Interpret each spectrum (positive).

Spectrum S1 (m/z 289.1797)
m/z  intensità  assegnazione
81.070  6  C6H9+
83.085  13  C6H11+
90.977  26
93.070  9  C7H9+ loss of C11H16O3
107.085  7  C8H11+ loss of C10H14O3
119.085  6  C9H11+ loss of C9H14O3
121.065  8  C8H9O+ loss of C10H16O2
135.080  12  C9H11O+ loss of C9H14O2
145.101  7  C11H13+ loss of C7H12O3
147.080  6  C10H11O+ loss of C8H14O2
163.075  7  C10H11O2+ loss of C8H14O
247.168  12  C16H23O2+ loss of C2H2O
271.169  10  C18H23O2+ loss of H2O
289.179  100  precursor
Annotation?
Ion formula C18H25O3+; adduct and structure open. Confidence 0.99. Elutes at 4.4 min.
Chance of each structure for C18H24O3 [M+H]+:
0.08 CC(=O)C=CC=C(C)C=CC1=C(C)C(=O)C(O)CC1(C)C
0.04 C=CCC1=C(C)C(OC(=O)C2C(C=CC)C2(C)C)CC1=O
0.03 Hynapene B, CC1=C(C=CC=CC(=O)O)C2C(C)CC(C)CC2CC1=O
0.85 none of these

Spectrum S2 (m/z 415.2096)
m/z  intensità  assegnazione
51.969  3
81.070  4  C6H9+
89.060  59
95.085  5  C7H11+
133.086  34
139.106  5
177.112  7
224.904  5
284.070  5
377.194  9  C19H30NaO6+ loss of C3H2
415.209  100  precursor
Which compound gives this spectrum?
Ion formula probably C22H32NaO6+. This ion alone may not settle the call. Confidence 0.53. Elutes at 4.5 min.

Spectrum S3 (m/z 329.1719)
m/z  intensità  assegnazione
79.054  8  C6H7+
81.070  15  C6H9+
89.060  21
91.054  8  C7H7+
105.070  9  C8H9+
109.065  10  C7H9O+
113.060  8  C6H9O2+
133.086  11
176.840  8
177.220  7
271.130  43  C15H20NaO3+ loss of C3H6O
309.272  7
311.162  14  C18H24NaO3+ loss of H2O
329.173  100  precursor
What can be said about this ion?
Ion formula probably C18H26NaO4+. Confidence 0.75. Elutes at 4.5 min.

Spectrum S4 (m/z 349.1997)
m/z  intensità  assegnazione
81.070  3  C6H9+
89.059  3
109.101  3  C8H13+
131.085  3  C10H11+
133.101  2  C10H13+
145.101  6  C11H13+
159.116  4  C12H15+ loss of C6H15NaO5
173.132  4  C13H17+ loss of C5H13NaO5
225.110  11  C10H18NaO4+ loss of C8H12O
239.180  2
257.190  5  C18H25O+ loss of H5NaO4
261.146  13  C14H22NaO3+ loss of C4H8O2
331.188  2  C18H28NaO4+ loss of H2O
349.199  100  precursor
What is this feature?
C18H30NaO5+; most likely C18H30O5 as [M+Na]+. No structure assigned. Confidence 0.90. Elutes at 4.5 min.

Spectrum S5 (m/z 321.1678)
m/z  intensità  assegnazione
81.070  11  C6H9+
91.054  10  C7H7+
119.086  11  C9H11+
131.085  19  C10H11+ loss of C6H15NaO5
133.101  13  C10H13+ loss of C6H13NaO5
135.080  13  C9H11O+ loss of C7H15NaO4
145.101  19  C11H13+ loss of C5H13NaO5
169.101  17  C13H13+ loss of C3H13NaO5
187.148  28  C14H19+ loss of C2H7NaO5
191.143  15  C13H19O+ loss of C3H7NaO4
201.164  12  C15H21+ loss of CH5NaO5
211.148  24
229.159  36  C16H21O+ loss of H5NaO4
321.167  100  precursor
What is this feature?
C16H26NaO5+; most likely C16H26O5 as [M+Na]+. No structure assigned. Confidence 0.74. Elutes at 4.5 min.

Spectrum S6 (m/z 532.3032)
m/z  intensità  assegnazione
60.081  5  C3H10N+
69.004  2
77.876  2
86.097  21  C5H12N+
104.107  71  C5H14NO+
125.000  5  C2H6O4P+
181.028  2
184.073  100  C5H15NO4P+
219.219  3
314.693  2
471.662  3
496.281  3
514.291  9  C26H45NO7P+ loss of H2O
Annotation?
Likely the lipid PC 18:3 (C26H46NO8P, [M+H]+). Confidence 0.74. Elutes at 4.6 min.

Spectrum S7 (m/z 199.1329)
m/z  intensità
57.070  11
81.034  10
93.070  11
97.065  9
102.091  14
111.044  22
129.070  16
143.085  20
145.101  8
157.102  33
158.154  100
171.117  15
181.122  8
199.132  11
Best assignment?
Ion formula C11H19O3+; adduct and structure open. Elutes at 4.6 min.

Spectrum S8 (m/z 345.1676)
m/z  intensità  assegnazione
79.054  4  C6H7+
81.070  6  C6H9+
91.054  5  C7H7+
93.070  5  C7H9+
95.085  5  C7H11+
107.049  4  C7H7O+
107.086  5  C8H11+
119.085  5  C9H11+
145.101  6  C11H13+
149.096  5  C10H13O+ loss of C8H13NaO4
159.081  5  C11H11O+ loss of C7H15NaO4
259.130  36  C14H20NaO3+ loss of C4H6O2
285.185  6
345.167  100  precursor
Best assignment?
Ion formula probably C18H26NaO5+. Confidence 0.55. Elutes at 4.7 min.

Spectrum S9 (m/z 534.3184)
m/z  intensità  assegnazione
60.081  4  C3H10N+
71.073  2
86.096  23  C5H12N+
89.060  1
104.107  88  C5H14NO+
125.000  8  C2H6O4P+
130.825  2
184.073  100  C5H15NO4P+
190.174  2
191.084  4
271.242  2
498.300  4
502.252  2
516.309  8  C26H47NO7P+ loss of H2O
What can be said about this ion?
Likely the lipid PC 18:2 (C26H48NO8P, [M+H]+). Confidence 0.88. Elutes at 4.7 min.

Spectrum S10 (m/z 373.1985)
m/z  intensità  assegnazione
54.037  4
89.060  14
97.957  5
102.883  5
111.041  5  C4H8NaO2+
119.085  6  C9H11+
147.079  5  C10H11O+
149.096  8  C10H13O+
156.014  5
285.145  21  C16H22NaO3+ loss of C4H8O2
364.300  5
373.198  100  precursor
Which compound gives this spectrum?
Ion formula probably C20H30NaO5+. Confidence 0.89. Elutes at 4.8 min.

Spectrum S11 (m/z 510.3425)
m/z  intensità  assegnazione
58.066  12  C3H8N+
59.073  7
60.081  4  C3H10N+
79.054  3
91.054  4  C7H7+
100.112  10  C6H14N+
104.107  4
105.070  4
117.070  4
144.102  8  C7H14NO2+
184.074  20  C9H12O4+•
236.150  14  C10H22NO5+
492.332  100  C28H46NO6+ loss of H2O
510.342  20  precursor
Annotation?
C28H48NO7+; most likely C28H47NO7 as [M+H]+. No structure assigned. This scan alone may not settle the call. Confidence 0.78. Elutes at 4.8 min.

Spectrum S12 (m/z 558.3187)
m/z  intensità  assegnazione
60.081  6  C3H10N+
86.096  18  C5H12N+
104.107  65  C5H14NO+
125.000  6  C2H6O4P+
131.085  1
145.065  1
184.073  100  C5H15NO4P+
215.794  1
317.019  1
414.793  1
540.308  8  C28H47NO7P+ loss of H2O
What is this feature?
A weak lead: LPC 20:5;O, C28H48NO8P, [M+H]+. Confidence 0.67. Elutes at 4.8 min.

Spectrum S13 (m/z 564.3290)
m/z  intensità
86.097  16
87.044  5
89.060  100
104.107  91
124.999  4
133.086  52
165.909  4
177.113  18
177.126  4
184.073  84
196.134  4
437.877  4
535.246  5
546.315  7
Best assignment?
Fragments with one fitting formula: 133.086 C6H13O3+, 104.107 C5H14NO+, 89.060 C4H9O2+, 86.097 C5H12N+. No formula scored well. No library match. Elutes at 4.9 min.

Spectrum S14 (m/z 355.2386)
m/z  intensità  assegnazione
86.060  14  C4H8NO+
98.060  49  C5H8NO+
112.076  16  C6H10NO+
119.085  3
124.076  90  C7H10NO+
129.070  7  C10H9+
131.085  6  C10H11+
143.086  4  C11H11+
157.101  16  C12H13+ loss of C10H18N2O2
159.117  100  C12H15+ loss of C10H16N2O2
185.132  81  C14H17+ loss of C8H14N2O2
209.129  18  C11H17N2O2+ loss of C11H14
270.185  22  C18H24NO+ loss of C4H7NO
355.238  21  precursor
Best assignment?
Ion formula probably C22H31N2O2+. Confidence 0.77. Elutes at 4.9 min.

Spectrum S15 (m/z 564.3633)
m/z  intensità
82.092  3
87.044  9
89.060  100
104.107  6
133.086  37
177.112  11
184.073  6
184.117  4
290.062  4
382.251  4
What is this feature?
Fragments with one fitting formula: 133.086 C6H13O3+, 104.107 C5H14NO+, 89.060 C4H9O2+, 87.044 C4H7O2+. No formula scored well. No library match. Elutes at 4.9 min.

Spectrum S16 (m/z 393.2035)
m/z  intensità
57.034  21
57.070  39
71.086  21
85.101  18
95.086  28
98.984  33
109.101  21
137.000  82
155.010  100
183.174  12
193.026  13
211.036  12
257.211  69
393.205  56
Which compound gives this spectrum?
Fragments with one fitting formula: 109.101 C8H13+, 95.086 C7H11+, 85.101 C6H13+, 71.086 C5H11+, 57.070 C4H9+, 57.034 C3H5O+. Candidate ion formulas, none certain: C18H34O7P+ (98% of fragment height). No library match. Elutes at 5.1 min.

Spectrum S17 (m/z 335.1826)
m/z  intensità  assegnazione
55.055  10  C4H7+
69.070  32  C5H9+
79.054  8  C6H7+
83.086  23  C6H11+
89.060  100
97.101  34  C7H13+
107.049  10  C7H7O+
107.070  10  C4H11O3+
111.117  17  C8H15+
121.101  7  C9H13+
133.086  22
149.096  8  C10H13O+ loss of C7H15NaO4
151.096  49  C6H15O4+ loss of C11H13NaO
335.184  88  precursor
What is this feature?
Ion formula probably C17H28NaO5+. This ion alone may not settle the call. Confidence 0.88. Elutes at 5.1 min.

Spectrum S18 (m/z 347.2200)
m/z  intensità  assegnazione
67.055  11  C5H7+
79.054  12  C6H7+
81.070  9  C6H9+
93.070  17  C7H9+
95.086  9  C7H11+
117.070  8  C9H9+
129.070  9  C10H9+
133.101  10  C10H13+
145.101  6  C11H13+
157.100  7  C12H13+ loss of C9H18O4
171.117  11  C13H15+ loss of C8H16O4
211.149  8  C16H19+ loss of C5H12O4
329.210  7  C21H29O3+ loss of H2O
347.220  100  precursor
Identity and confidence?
Ion formula probably C21H31O4+. This scan alone may not settle the call. Confidence 0.61. Elutes at 5.1 min.

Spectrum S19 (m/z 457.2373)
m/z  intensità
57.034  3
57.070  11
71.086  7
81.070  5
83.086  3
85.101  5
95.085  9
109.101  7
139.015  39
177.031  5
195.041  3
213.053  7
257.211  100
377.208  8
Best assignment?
Fragments with one fitting formula: 109.101 C8H13+, 95.085 C7H11+, 85.101 C6H13+, 71.086 C5H11+, 57.070 C4H9+. No formula scored well. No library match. Elutes at 5.1 min.

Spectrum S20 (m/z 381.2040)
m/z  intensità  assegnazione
81.019  6  CH5O4+
81.070  10  C6H9+
105.070  7  C8H9+
177.936  8
224.969  9
270.809  8
363.192  15  C22H28NaO3+ loss of H2O
381.202  100  precursor
What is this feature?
Tentatively Cannabidiolic acid, C=C(C)C1CCC(C)=CC1c1c(O)cc(CCCCC)c(C(=O)O)c1O (C22H30O4, [M+Na]+). Confidence 0.55. Elutes at 5.1 min.
Chance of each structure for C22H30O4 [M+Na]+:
0.55 Cannabidiolic acid, C=C(C)C1CCC(C)=CC1c1c(O)cc(CCCCC)c(C(=O)O)c1O
0.45 none of these

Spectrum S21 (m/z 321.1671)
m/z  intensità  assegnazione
81.070  11  C6H9+
91.054  6  C7H7+
93.070  5  C7H9+
95.085  5  C7H11+
107.049  8  C7H7O+
107.086  8  C8H11+
109.065  11  C7H9O+
117.070  8  C9H9+
119.086  5  C9H11+
135.080  8  C9H11O+ loss of C7H15NaO4
163.075  15  C10H11O2+ loss of C6H15NaO3
171.138  10  C10H19O2+ loss of C6H7NaO3
289.123  9
321.167  100  precursor
Which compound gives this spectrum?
C16H26NaO5+; most likely C16H26O5 as [M+Na]+. No structure assigned. This scan alone may not settle the call. Confidence 0.83. Elutes at 5.1 min.
Chance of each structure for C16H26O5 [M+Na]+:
0.08 CC1CCC2C(C)C(O)OC3OC4(C)CCC1C32COO4
0.05 Artemether, COC1OC2OC3(C)CCC4C(C)CCC(C1C)C24OO3
0.87 none of these

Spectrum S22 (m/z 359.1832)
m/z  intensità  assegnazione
79.055  6  C6H7+
81.034  6  C5H5O+
95.049  4  C6H7O+
95.086  7  C7H11+
105.070  9  C8H9+
109.065  6  C7H9O+
109.101  8  C8H13+
119.085  4  C9H11+
133.101  5  C10H13+
161.096  6  C11H13O+ loss of C8H15NaO4
169.100  5
195.063  18  C8H12NaO4+ loss of C11H16O
341.207  7
359.182  100  precursor
Which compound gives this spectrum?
Ion formula probably C19H28NaO5+. This ion alone may not settle the call. Confidence 0.59. Elutes at 5.1 min.

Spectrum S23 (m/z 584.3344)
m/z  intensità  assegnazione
60.081  6  C3H10N+
60.986  1
86.097  18  C5H12N+
104.107  70  C5H14NO+
125.000  8  C2H6O4P+
159.886  2
184.073  100  C5H15NO4P+
498.009  2
566.320  3
575.886  2
Best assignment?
A weak lead: LPC 22:6;O, C30H50NO8P, [M+H]+. Confidence 0.58. Elutes at 5.2 min.

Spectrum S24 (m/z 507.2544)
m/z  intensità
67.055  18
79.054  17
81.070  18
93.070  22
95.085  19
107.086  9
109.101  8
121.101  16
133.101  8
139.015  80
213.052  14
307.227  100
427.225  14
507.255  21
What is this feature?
Fragments with one fitting formula: 133.101 C10H13+, 121.101 C9H13+, 109.101 C8H13+, 107.086 C8H11+, 95.085 C7H11+, 93.070 C7H9+, 81.070 C6H9+, 79.054 C6H7+, 67.055 C5H7+. No formula scored well. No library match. Elutes at 5.2 min.

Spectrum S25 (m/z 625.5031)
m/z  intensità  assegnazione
67.055  40  C5H7+
81.070  91  C6H9+
91.054  35  C7H7+
93.070  68  C7H9+
95.086  100  C7H11+
107.085  46  C8H11+
109.101  50  C8H13+
119.086  35  C9H11+
121.101  71  C9H13+
131.085  64  C10H11+
133.101  46  C10H13+
135.117  52  C10H15+
145.101  34  C11H13+
149.132  37  C11H17+
Best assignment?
Ion formula probably C37H69O7+. Confidence 0.66. Elutes at 5.3 min.

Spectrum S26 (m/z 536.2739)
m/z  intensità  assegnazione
52.903  5
86.096  22  C5H12N+
87.925  6
104.107  100  C5H14NO+
107.087  7
139.016  9
184.073  66
251.947  7
393.986  7
443.016  6
477.202  12  C23H35NaO7P+ loss of C3H9N
Annotation?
A weak lead: LPC 18:5, C26H44NO7P, [M+Na]+. Confidence 0.51. Elutes at 5.4 min.

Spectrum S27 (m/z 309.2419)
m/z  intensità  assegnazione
55.055  10  C4H7+
57.034  11  C3H5O+
57.070  7  C4H9+
67.054  29  C5H7+
69.070  18  C5H9+
79.054  10  C6H7+
81.034  18  C5H5O+
81.070  33  C6H9+
83.086  12  C6H11+
95.049  13  C6H7O+
95.086  34  C7H11+
97.101  8  C7H13+
109.101  15  C8H13+
309.242  100  precursor
Identity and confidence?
A weak lead: MG 16:2, C19H34O4, [M+H-H2O]+. Confidence 0.56. Elutes at 5.5 min.

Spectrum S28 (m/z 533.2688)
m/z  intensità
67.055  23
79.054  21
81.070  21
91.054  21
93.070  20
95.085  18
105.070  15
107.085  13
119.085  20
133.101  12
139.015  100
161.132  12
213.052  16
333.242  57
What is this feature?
Fragments with one fitting formula: 161.132 C12H17+, 133.101 C10H13+, 119.085 C9H11+, 107.085 C8H11+, 105.070 C8H9+, 95.085 C7H11+, 93.070 C7H9+, 91.054 C7H7+, 81.070 C6H9+, 79.054 C6H7+, 67.055 C5H7+. No formula scored well. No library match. Elutes at 5.5 min.

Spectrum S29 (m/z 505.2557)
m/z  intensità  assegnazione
81.070  22  C6H9+
98.984  45  H4O4P+
119.085  21  C9H11+
131.086  18  C10H11+
133.101  24  C10H13+
147.116  23  C11H15+
155.011  21  C3H8O5P+
159.117  22  C12H15+
161.132  35  C12H17+
173.021  30  C3H10O6P+
175.148  31  C13H19+
241.195  78  C18H25+
259.206  44  C18H27O+
333.242  100  C21H33O3+ loss of C3H9O6P
Annotation?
Likely the lipid LPG 18:4 (C24H41O9P, [M+H]+). Confidence 0.82. Elutes at 5.5 min.

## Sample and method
Source given for the study: environmental samples
MS platform: Q Exactive
Method: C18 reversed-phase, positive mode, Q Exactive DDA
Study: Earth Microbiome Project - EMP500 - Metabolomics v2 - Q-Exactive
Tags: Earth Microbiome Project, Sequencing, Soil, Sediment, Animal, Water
